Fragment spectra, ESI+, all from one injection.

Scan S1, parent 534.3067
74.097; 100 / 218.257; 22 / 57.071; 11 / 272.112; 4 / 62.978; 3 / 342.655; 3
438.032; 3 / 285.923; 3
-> Fragments with one fitting formula: 74.097 C4H12N+. Candidate ion formulas, none certain: C29H44NO8+, score 0.18. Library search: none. Retention 8.1 min.

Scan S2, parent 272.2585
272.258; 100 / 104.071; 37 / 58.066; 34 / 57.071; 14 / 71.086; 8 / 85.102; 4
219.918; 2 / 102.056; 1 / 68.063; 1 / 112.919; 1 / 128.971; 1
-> Likely 2-(Dodecyldimethylammonio)acetate, CCCCCCCCCCCC[N+](C)(C)CC(=O)[O-] or a close isomer (C16H33NO2, [M+H]+). Class: Carboxylic acids and derivatives. Confidence 0.82. Retention 8.1 min.
Candidates for C16H33NO2 [M+H]+, with the chance of each: 2-(Dodecyldimethylammonio)acetate, CCCCCCCCCCCC[N+](C)(C)CC(=O)[O-] 82%; not listed 18%
Fragment ions: 57.071 C4H9+; 58.066 C3H8N+; 71.086 C5H11+; 85.102 C6H13+; 104.071 C4H10NO2+; 272.258 C16H34NO2+ precursor

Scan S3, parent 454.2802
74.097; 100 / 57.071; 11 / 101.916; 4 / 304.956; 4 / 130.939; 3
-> Ion formula probably C24H40NO7+. Confidence 0.71. Retention 8.1 min.
Fragment ions: 57.071 C4H9+; 74.097 C4H12N+

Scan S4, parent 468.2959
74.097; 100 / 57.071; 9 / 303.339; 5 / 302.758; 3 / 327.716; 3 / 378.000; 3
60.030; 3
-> Fragments with one fitting formula: 74.097 C4H12N+. Candidate ion formulas, none certain: C25H42NO7+, score 0.27. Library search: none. Retention 8.1 min.

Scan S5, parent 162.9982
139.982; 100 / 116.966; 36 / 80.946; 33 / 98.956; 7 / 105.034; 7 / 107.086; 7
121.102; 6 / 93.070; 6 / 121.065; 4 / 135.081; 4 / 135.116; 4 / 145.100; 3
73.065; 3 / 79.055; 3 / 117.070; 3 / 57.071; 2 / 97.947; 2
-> Reads as inorganic or metal-containing ion. Confidence 0.80. Retention 8.1 min.

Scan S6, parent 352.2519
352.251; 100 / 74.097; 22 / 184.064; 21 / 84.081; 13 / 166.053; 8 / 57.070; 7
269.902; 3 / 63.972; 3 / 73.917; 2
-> Composition C17H38NO4S+; not identified further. Confidence 0.99. Retention 8.1 min.
Candidates for C17H37NO4S [M+H]+, with the chance of each: dodecyl-(2-hydroxy-3-sulfopropyl)-dimethylazanium, CCCCCCCCCCCC[N+](C)(C)CC(O)CS(=O)(=O)[O-] 30%; not listed 70%
Fragment ions: 57.070 C4H9+; 74.097 C4H12N+; 84.081 C5H10N+; 166.053 C5H12NO3S+; 184.064 C5H14NO4S+; 352.251 C17H38NO4S+ precursor

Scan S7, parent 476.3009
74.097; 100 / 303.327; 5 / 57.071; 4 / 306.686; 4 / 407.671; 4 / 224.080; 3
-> Ion formula probably C27H42NO6+. This scan alone may not settle the call. Confidence 0.79. Retention 8.2 min.
Fragment ions: 57.071 C4H9+; 74.097 C4H12N+

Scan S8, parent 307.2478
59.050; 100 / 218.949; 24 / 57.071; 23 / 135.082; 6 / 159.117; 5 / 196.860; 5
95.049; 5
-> Ion formula probably C16H35O5+. Confidence 0.73. Retention 8.2 min.
Candidates for C16H34O5 [M+H]+, with the chance of each: 2-[2-[2-(2-butoxypropoxy)propoxy]propoxy]propan-1-ol, CCCCOC(C)COC(C)COC(C)COC(C)CO 20%; 2-[2-[2-(2-butan-2-yloxypropoxy)propoxy]propoxy]propan-1-ol, CCC(C)OC(C)COC(C)COC(C)COC(C)CO 4%; CC(C)COC(C)COC(C)COC(C)COC(C)CO 4%; not listed 72%
Fragment ions: 57.071 C4H9+; 59.050 C3H7O+; 95.049 C6H7O+; 159.117 C12H15+

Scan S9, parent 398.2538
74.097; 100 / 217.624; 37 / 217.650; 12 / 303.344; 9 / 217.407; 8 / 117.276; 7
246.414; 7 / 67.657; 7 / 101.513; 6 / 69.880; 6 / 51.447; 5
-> Ion formula probably C21H36NO6+. Confidence 0.88. Retention 8.2 min.
Fragment ions: 74.097 C4H12N+

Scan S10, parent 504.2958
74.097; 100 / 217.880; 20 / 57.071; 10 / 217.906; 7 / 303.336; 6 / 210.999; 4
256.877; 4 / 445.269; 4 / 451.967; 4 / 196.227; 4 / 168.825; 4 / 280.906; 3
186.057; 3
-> Ion formula probably C28H42NO7+. This ion alone may not settle the call. Confidence 0.87. Retention 8.2 min.
Fragment ions: 57.071 C4H9+; 74.097 C4H12N+

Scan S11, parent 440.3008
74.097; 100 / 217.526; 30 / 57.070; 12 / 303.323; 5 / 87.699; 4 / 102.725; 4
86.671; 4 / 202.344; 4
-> Ion formula probably C24H42NO6+. Confidence 0.57. Retention 8.2 min.
Fragment ions: 57.070 C4H9+; 74.097 C4H12N+

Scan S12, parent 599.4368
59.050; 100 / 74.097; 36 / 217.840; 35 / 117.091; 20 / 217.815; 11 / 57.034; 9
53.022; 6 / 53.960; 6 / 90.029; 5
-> [M+H]+ of C30H62O11; a weak lead is PPG (10), CC(O)COC(C)COC(C)COC(C)COC(C)COC(C)COC(C)COC(C)COC(C)COC(C)CO or something close to it. This ion alone may not settle the call. Confidence 0.50. Retention 8.2 min.
Fragment ions: 57.034 C3H5O+; 59.050 C3H7O+; 117.091 C6H13O2+

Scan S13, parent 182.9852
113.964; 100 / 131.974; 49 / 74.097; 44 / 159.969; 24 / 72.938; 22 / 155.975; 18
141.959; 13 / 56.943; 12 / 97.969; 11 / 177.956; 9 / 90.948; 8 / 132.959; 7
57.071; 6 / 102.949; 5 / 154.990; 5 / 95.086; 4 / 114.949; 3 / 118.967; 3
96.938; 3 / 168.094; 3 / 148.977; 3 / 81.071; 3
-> Reads as inorganic or metal-containing ion. Confidence 0.80. Retention 8.3 min.

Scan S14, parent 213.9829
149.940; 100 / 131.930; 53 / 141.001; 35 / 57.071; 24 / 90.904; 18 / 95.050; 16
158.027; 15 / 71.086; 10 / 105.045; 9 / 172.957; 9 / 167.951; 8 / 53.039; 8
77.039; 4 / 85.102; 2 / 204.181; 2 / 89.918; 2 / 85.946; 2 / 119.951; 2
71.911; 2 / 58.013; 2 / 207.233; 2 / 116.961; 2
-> Reads as inorganic or metal-containing ion. This scan alone may not settle the call. Confidence 0.78. Retention 8.3 min.

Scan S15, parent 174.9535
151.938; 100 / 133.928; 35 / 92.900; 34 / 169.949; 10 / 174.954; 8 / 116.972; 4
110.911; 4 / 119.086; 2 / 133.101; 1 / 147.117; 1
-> Reads as inorganic or metal-containing ion. Confidence 0.80. Retention 8.3 min.

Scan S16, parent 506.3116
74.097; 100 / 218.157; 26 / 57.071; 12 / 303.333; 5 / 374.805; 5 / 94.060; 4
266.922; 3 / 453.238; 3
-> Fragments with one fitting formula: 74.097 C4H12N+, 57.071 C4H9+. Candidate ion formulas, none certain: C28H44NO7+, score 0.41. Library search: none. Retention 8.3 min.

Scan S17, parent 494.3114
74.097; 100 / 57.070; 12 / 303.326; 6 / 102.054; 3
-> Ion formula probably C27H44NO7+. This ion alone may not settle the call. Confidence 0.78. Retention 8.4 min.
Fragment ions: 57.070 C4H9+; 74.097 C4H12N+

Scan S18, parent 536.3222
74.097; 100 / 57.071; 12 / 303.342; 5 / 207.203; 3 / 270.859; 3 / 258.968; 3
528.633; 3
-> Fragments with one fitting formula: 74.097 C4H12N+. Candidate ion formulas, none certain: C29H46NO8+, score 0.24. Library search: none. Retention 8.4 min.

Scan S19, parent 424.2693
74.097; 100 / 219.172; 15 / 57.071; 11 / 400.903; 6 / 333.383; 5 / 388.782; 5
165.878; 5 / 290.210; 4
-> Ion formula probably C23H38NO6+. This scan alone may not settle the call. Confidence 0.88. Retention 8.4 min.
Fragment ions: 57.071 C4H9+; 74.097 C4H12N+

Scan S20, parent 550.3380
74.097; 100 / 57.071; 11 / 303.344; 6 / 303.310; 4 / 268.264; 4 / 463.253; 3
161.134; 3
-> Fragments with one fitting formula: 74.097 C4H12N+. Candidate ion formulas, none certain: C30H48NO8+, score 0.36. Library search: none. Retention 8.4 min.

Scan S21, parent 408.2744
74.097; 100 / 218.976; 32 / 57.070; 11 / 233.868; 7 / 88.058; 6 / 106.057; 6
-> Ion formula probably C23H38NO5+. This scan alone may not settle the call. Confidence 0.77. Retention 8.4 min.
Fragment ions: 57.070 C4H9+; 74.097 C4H12N+

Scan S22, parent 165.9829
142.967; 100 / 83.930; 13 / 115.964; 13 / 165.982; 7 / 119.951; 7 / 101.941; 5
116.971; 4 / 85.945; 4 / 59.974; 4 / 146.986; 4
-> Reads as inorganic or metal-containing ion. This scan alone may not settle the call. Confidence 0.78. Retention 8.4 min.

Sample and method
Source given for the study: environmental samples
Mass spectrometer: Q Exactive
Time: start (T0)
Material: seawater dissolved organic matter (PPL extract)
Depth: 95m
Setting: shipboard incubation experiment
Method: LC-MS/MS positive mode, Q Exactive
Study: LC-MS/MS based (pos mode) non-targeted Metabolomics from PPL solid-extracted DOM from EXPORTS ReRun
